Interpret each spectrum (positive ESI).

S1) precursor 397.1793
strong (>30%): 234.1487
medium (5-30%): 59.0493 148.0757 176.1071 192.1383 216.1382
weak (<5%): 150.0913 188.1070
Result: Fragment formulas: 234.1487 C14H20NO2+, 192.1383 C12H18NO+, 148.0757 C9H10NO+. Ion formula probably C19H29N2O5S+. Confidence 0.56. Eluted at 282 s.

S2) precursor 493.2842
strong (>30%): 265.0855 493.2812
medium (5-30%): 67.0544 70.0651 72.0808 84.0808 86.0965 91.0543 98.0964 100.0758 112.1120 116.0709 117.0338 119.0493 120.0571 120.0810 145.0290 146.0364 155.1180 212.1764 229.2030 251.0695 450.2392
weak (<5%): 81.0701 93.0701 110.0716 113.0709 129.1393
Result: C28H37N4O4+; most likely C28H36N4O4 as [M+H]+. No structure assigned. Confidence 0.74. Eluted at 268 s.
Ranked candidates for C28H36N4O4 [M+H]+: O=C1C2c3cc(ccc3OC2c2ccc(O)cc2)C2CC(O)=NCCCN1CCCCNCCCN2 24% | O=C1CC2NCCCNCCCCN(CCCN1)C(=O)C=Cc1ccc(O)c(c1)Oc1ccc2cc1 20% | O=C1CC2NCCCNCCCCN(CCCN1)C(=O)C1c3c(cccc32)OC1c1ccc(O)cc1 6% | O=C1CC2NCCCCNCCCN(CCCN1)C(=O)C1c3cc2ccc3OC1c1ccc(O)cc1 3% | other 47%

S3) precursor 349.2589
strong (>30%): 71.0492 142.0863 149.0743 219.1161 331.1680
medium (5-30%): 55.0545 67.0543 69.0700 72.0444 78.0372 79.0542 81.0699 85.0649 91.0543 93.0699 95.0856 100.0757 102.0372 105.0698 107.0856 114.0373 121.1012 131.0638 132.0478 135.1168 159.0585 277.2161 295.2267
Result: Precursor loses 3 H2O to 295.2267. Fragment formulas: 277.2161 C18H29O2+, 95.0856 C7H11+, 93.0699 C7H9+, 81.0699 C6H9+, 71.0492 C4H7O+, 67.0543 C5H7+. C18H37O6+; most likely C18H36O6 as [M+H]+. No structure assigned. Much of the strong signal is not assigned to this ion. Eluted at 281 s.

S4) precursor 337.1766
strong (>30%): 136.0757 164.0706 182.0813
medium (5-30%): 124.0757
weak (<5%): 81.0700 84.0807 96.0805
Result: Ion formula probably C17H25N2O5+. This ion alone may not settle the call. Confidence 0.61. Eluted at 273 s.

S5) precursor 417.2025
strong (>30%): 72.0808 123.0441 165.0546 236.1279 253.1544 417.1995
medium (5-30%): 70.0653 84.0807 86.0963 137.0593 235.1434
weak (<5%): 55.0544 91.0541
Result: C22H29N2O6+; most likely C22H28N2O6 as [M+H]+. No structure assigned. Likely class: Phenols. This scan alone may not settle the call. Confidence 0.91. Eluted at 275 s.
Ranked candidates for C22H28N2O6 [M+H]+: O=C(CCc1ccc(O)c(O)c1)NCCCCNC(=O)CCc1ccc(O)c(O)c1 (in silico) 18% | O=C(CCc1ccc(O)cc1O)NCCCCNC(=O)CCc1ccc(O)cc1O 4% | other 78%

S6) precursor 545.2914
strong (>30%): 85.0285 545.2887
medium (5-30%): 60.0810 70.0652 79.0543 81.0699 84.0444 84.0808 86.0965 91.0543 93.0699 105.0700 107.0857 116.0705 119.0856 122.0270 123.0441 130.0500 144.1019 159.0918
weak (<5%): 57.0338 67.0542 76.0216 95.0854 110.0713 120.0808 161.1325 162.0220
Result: Low-mass fragments fit 116.0705 C5H10NO2+, 86.0965 C5H12N+, 84.0808 C5H10N+, 70.0652 C4H8N+, 60.0810 C3H10N+. Commonly read as 86.0965 (leucine or isoleucine immonium), 84.0808 (lysine or pipecolate immonium), 70.0652 (proline immonium), though other structures fit. Eluted at 270 s.

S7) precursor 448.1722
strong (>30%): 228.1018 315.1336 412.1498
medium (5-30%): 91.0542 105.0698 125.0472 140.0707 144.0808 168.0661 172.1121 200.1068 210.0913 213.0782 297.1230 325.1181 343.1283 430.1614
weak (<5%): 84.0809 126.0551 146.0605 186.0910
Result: Precursor loses 2 H2O to 412.1498. Ion formula probably C24H27NNaO6+. This ion alone may not settle the call. Confidence 0.78. Eluted at 274 s.

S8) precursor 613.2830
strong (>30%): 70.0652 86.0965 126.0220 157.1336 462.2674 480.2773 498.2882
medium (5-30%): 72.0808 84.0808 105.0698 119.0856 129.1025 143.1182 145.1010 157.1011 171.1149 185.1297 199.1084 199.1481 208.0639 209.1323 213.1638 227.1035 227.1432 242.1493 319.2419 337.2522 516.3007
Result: Assigned ions: 157.1336 C8H17N2O+, 126.0220 C2H8NO3S+, 86.0965 C5H12N+, 70.0652 C4H8N+. [M+NH4]+ of C26H45NO10S2; a weak lead is 3-Sulfocholyltaurine, CC(CCC(=O)NCCS(=O)(=O)O)C1CCC2C3C(O)CC4CC(OS(=O)(=O)O)CCC4(C)C3CC(O)C12C or something close to it. Likely class: Steroids and steroid derivatives. Confidence 0.52. Eluted at 270 s.
Ranked candidates for C26H45NO10S2 [M+NH4]+: 3-Sulfocholyltaurine, CC(CCC(=O)NCCS(=O)(=O)O)C1CCC2C3C(O)CC4CC(OS(=O)(=O)O)CCC4(C)C3CC(O)C12C 16% | CC(CCC(=O)NCCS(=O)(=O)O)C1CCC2C3C(OS(=O)(=O)O)CC4CC(O)CCC4(C)C3CC(O)C12C 8% | CC(CCC(=O)NCCS(=O)(=O)O)C1CCC2C3C(OS(=O)(=O)O)C(O)C4CC(O)CCC4(C)C3CCC12C 5% | other 71%

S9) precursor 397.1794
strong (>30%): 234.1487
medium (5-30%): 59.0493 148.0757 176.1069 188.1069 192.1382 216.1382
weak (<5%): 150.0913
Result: Fragments: 234.1487 C14H20NO2+, 216.1382 C14H18NO+, 192.1382 C12H18NO+, 176.1069 C11H14NO+, 148.0757 C9H10NO+, 59.0493 C3H7O+. Ion formula probably C19H29N2O5S+. Confidence 0.56. Eluted at 279 s.

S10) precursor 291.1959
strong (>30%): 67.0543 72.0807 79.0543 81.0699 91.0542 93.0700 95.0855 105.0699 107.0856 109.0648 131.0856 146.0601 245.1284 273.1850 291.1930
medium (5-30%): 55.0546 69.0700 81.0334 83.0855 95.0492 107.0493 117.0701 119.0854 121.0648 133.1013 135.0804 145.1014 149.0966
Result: Precursor loses H2O to 273.1850. Low-mass fragments fit 83.0855 C6H11+, 72.0807 C4H10N+, 69.0700 C5H9+, 55.0546 C4H7+. Eluted at 269 s.

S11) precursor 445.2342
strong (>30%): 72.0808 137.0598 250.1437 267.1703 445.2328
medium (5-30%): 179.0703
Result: Tentatively JBIR-94, COc1cc(CCC(=O)NCCCCNC(=O)CCc2ccc(O)c(OC)c2)ccc1O (C24H32N2O6, [M+H]+). Likely class: Phenols. This scan alone may not settle the call. Confidence 0.56. Eluted at 269 s.
Ranked candidates for C24H32N2O6 [M+H]+: JBIR-94, COc1cc(CCC(=O)NCCCCNC(=O)CCc2ccc(O)c(OC)c2)ccc1O 56% | COc1ccc(CCC(=O)NCCCCNC(=O)CCc2ccc(OC)c(O)c2)cc1O (in silico) 3% | other 41%

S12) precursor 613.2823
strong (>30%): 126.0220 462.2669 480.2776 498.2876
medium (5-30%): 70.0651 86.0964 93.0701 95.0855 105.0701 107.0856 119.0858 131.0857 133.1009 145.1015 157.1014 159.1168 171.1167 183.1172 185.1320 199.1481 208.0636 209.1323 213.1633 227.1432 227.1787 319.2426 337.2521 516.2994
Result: Peaks explained: 516.2994 C26H46NO7S+, 498.2876 C23H48NO6S2+, 126.0220 C2H8NO3S+. [M+NH4]+ of C26H45NO10S2; a weak lead is 3-Sulfocholyltaurine, CC(CCC(=O)NCCS(=O)(=O)O)C1CCC2C3C(O)CC4CC(OS(=O)(=O)O)CCC4(C)C3CC(O)C12C or something close to it. Likely class: Steroids and steroid derivatives. Confidence 0.52. Eluted at 281 s.
Ranked candidates for C26H45NO10S2 [M+NH4]+: 3-Sulfocholyltaurine, CC(CCC(=O)NCCS(=O)(=O)O)C1CCC2C3C(O)CC4CC(OS(=O)(=O)O)CCC4(C)C3CC(O)C12C 26% | CC(CCC(=O)NCCS(=O)(=O)O)C1CCC2C3C(OS(=O)(=O)O)CC4CC(O)CCC4(C)C3CC(O)C12C 16% | other 58%

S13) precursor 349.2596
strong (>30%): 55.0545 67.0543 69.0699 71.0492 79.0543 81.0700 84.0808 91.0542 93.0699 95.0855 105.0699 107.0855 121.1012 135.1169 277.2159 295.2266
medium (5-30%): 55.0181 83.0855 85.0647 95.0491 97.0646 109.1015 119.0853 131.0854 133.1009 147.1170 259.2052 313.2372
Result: Precursor loses 2 H2O to 313.2372, 3 H2O to 295.2266. Low-mass fragments fit 84.0808 C5H10N+, 83.0855 C6H11+, 69.0699 C5H9+, 55.0545 C4H7+, 55.0181 C3H3O+. Commonly read as 84.0808 (lysine or pipecolate immonium), though other structures fit. Tentative formulas, best first: C19H33N4O2+ (score 0.12, explains 100%). Eluted at 275 s.

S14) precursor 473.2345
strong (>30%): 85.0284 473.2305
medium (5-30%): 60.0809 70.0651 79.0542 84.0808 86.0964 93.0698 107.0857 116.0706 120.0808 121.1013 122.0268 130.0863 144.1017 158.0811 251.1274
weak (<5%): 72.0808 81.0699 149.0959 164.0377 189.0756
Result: Ion formula probably C22H37N2O7S+. This scan alone may not settle the call. Confidence 0.75. Eluted at 272 s.

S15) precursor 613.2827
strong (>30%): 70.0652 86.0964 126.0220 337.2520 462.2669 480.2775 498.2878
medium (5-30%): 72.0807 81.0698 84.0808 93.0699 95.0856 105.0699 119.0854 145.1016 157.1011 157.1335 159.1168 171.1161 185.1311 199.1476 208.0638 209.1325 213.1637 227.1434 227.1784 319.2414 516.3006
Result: Fragment formulas: 498.2878 C23H48NO6S2+, 126.0220 C2H8NO3S+, 86.0964 C5H12N+. [M+NH4]+ of C26H45NO10S2; a weak lead is 3-Sulfocholyltaurine, CC(CCC(=O)NCCS(=O)(=O)O)C1CCC2C3C(O)CC4CC(OS(=O)(=O)O)CCC4(C)C3CC(O)C12C or something close to it. Likely class: Steroids and steroid derivatives. Confidence 0.52. Eluted at 273 s.
Ranked candidates for C26H45NO10S2 [M+NH4]+: 3-Sulfocholyltaurine, CC(CCC(=O)NCCS(=O)(=O)O)C1CCC2C3C(O)CC4CC(OS(=O)(=O)O)CCC4(C)C3CC(O)C12C 26% | CC(CCC(=O)NCCS(=O)(=O)O)C1CCC2C3C(OS(=O)(=O)O)CC4CC(O)CCC4(C)C3CC(O)C12C 16% | other 58%

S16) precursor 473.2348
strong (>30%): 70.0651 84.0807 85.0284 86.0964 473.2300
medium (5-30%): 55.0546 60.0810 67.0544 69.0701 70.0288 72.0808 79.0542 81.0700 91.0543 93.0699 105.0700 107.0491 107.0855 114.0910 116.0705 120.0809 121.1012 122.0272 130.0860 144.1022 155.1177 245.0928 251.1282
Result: Ion formula probably C22H37N2O7S+. This scan alone may not settle the call. Confidence 0.67. Eluted at 276 s.

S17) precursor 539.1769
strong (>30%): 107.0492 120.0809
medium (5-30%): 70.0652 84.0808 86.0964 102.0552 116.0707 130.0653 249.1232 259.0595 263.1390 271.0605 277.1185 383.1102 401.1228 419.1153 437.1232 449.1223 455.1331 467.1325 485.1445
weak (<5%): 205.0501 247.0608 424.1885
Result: Low-mass fragments fit 116.0707 C5H10NO2+, 102.0552 C4H8NO2+, 86.0964 C5H12N+, 84.0808 C5H10N+, 70.0652 C4H8N+. Eluted at 271 s.

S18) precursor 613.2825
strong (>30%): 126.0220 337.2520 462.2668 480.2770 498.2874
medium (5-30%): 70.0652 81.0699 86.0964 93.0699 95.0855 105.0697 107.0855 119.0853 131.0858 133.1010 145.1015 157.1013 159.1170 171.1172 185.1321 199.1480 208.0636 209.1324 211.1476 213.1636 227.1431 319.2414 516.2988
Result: [M+NH4]+ of C26H45NO10S2; a weak lead is 3-Sulfocholyltaurine, CC(CCC(=O)NCCS(=O)(=O)O)C1CCC2C3C(O)CC4CC(OS(=O)(=O)O)CCC4(C)C3CC(O)C12C or something close to it. Likely class: Steroids and steroid derivatives. Confidence 0.52. Eluted at 277 s.
Ranked candidates for C26H45NO10S2 [M+NH4]+: 3-Sulfocholyltaurine, CC(CCC(=O)NCCS(=O)(=O)O)C1CCC2C3C(O)CC4CC(OS(=O)(=O)O)CCC4(C)C3CC(O)C12C 26% | CC(CCC(=O)NCCS(=O)(=O)O)C1CCC2C3C(OS(=O)(=O)O)CC4CC(O)CCC4(C)C3CC(O)C12C 16% | other 58%

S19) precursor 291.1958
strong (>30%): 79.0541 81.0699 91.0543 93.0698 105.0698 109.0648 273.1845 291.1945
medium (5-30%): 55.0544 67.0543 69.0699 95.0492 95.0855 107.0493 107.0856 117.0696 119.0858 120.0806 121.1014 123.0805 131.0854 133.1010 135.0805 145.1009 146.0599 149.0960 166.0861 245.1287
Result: Precursor loses H2O to 273.1845. Low-mass fragments fit 69.0699 C5H9+, 55.0544 C4H7+. Eluted at 273 s.

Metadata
Organism: Mus musculus
Acquired on: Q Exactive
Strain: C57BL/6J
Method: Q Exactive
Material: feces
Dataset: Hyperglycemic Gut Antibiotic Resilience
Keywords: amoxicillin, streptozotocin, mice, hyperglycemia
